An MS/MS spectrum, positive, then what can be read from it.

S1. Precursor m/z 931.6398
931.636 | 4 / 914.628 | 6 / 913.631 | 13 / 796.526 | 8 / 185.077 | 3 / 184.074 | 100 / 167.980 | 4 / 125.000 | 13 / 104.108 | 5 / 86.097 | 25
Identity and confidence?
Losses from the precursor: H2O to 913.631. By mass alone: 104.108 C5H14NO+, 86.097 C5H12N+. Eluted at 13.3 min.

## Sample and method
Species: Homo sapiens
MS platform: Q-Exactive
Preparation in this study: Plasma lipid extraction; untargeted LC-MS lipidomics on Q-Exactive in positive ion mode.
Clinical group: normal control
Method: positive mode LC-MS, Q-Exactive
Material: plasma
Project: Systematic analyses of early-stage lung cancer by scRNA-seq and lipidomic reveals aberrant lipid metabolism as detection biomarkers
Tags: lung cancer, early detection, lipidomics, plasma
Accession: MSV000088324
